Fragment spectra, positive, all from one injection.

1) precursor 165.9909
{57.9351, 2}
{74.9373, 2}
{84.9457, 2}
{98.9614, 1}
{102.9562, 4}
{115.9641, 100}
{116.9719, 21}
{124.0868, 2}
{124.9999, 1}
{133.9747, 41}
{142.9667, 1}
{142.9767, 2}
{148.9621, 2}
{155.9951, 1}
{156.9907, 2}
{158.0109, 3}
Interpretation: Reads as inorganic or metal-containing ion. tR 1011 s.

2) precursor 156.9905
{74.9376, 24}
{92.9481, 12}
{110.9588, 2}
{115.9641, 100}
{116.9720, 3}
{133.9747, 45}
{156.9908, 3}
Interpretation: Reads as inorganic or metal-containing ion. tR 1012 s.

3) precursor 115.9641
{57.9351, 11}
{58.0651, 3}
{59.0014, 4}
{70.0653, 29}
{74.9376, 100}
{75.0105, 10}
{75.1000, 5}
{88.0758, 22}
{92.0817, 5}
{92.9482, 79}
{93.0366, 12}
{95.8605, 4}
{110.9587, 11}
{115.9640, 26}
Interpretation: Reads as inorganic or metal-containing ion. tR 1014 s.

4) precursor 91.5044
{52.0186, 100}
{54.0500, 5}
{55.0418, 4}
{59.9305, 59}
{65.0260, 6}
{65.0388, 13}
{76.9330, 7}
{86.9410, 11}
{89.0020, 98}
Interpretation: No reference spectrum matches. Formula: undetermined. tR 1015 s.

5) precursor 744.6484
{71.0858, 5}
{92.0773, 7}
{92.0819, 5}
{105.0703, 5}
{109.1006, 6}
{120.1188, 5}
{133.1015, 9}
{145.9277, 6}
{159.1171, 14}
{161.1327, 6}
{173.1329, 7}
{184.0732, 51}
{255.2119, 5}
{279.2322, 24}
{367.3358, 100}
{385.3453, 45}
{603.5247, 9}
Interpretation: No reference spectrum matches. Formula: undetermined. Low-mass fragments fit 173.1329 C13H17+, 161.1327 C12H17+, 159.1171 C12H15+, 133.1015 C10H13+, 109.1006 C8H13+, 105.0703 C8H9+. tR 1015 s.

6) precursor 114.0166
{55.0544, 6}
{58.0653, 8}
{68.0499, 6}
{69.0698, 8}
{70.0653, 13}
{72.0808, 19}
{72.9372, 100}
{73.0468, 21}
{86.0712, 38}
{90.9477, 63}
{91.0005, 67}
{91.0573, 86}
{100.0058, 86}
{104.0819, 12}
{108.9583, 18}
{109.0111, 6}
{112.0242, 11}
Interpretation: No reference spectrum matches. Formula: undetermined. tR 1015 s.

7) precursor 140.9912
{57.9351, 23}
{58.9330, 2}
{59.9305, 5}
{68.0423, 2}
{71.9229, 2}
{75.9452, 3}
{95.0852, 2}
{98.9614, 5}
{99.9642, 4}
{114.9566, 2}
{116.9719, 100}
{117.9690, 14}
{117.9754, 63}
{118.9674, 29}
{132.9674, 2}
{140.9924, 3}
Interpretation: Reads as inorganic or metal-containing ion. tR 1016 s.

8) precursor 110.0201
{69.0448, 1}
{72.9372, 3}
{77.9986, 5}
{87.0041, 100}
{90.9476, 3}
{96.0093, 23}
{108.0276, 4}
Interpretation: Probably not a sample metabolite as such: magnesium adduct ion, MgC2H4N3O+. tR 1016 s.

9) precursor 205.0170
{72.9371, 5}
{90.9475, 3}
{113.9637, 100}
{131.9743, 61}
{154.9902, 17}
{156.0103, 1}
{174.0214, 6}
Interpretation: Reads as inorganic or metal-containing ion. tR 1016 s.

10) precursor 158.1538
{57.0702, 5} = C4H9+
{74.9374, 2}
{102.0913, 24} = C5H12NO+ loss of C4H8
{115.9639, 6}
{117.9590, 3}
{134.9724, 3}
{142.1265, 2}
{158.1539, 100} = C9H20NO+ (precursor)
Interpretation: Ion C9H20NO+, likely [M+H]+ of C9H19NO; structure open. This scan alone may not settle the call. tR 1017 s.
Structure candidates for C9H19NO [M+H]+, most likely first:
30% N,N-dibutylformamide, CCCCN(C=O)CCCC
5% N-tert-butyl-2,2-dimethylpropanamide, CC(C)(C)NC(=O)C(C)(C)C
65% something else

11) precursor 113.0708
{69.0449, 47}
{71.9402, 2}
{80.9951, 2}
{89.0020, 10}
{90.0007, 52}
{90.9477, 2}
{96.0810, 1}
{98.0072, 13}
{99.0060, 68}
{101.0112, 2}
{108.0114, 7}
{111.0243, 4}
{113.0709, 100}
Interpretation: Ion C5H9N2O+, likely [M+H]+ of C5H8N2O; structure open. tR 1017 s.

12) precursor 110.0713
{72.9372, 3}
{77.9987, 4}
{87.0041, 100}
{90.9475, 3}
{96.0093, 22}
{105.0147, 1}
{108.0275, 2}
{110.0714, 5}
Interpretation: Best ion formula, uncertain: C5H8N3+. This scan alone may not settle the call. Much of the strong signal is not assigned to this ion. tR 1017 s.

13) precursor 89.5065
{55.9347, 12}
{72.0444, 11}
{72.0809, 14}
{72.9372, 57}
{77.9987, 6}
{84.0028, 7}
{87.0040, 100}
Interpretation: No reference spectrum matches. Formula: undetermined. tR 1018 s.

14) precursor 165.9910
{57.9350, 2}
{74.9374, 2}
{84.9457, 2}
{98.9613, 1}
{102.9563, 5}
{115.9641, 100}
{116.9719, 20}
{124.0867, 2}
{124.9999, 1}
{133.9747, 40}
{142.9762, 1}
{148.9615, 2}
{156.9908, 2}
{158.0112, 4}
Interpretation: Reads as inorganic or metal-containing ion. tR 1018 s.

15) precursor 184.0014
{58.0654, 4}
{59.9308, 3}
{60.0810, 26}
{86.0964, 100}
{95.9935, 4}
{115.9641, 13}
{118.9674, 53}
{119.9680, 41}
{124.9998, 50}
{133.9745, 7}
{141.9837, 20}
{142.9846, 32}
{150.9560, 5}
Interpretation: Reads as inorganic or metal-containing ion. tR 1019 s.

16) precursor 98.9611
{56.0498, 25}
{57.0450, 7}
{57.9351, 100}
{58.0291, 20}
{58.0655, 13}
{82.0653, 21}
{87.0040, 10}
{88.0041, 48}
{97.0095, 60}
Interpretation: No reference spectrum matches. Formula: undetermined. tR 1020 s.

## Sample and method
Source: Homo sapiens
Sample: material: meconium; method: LC-MS/MS positive, data-dependent MS2 setting IE1
Project: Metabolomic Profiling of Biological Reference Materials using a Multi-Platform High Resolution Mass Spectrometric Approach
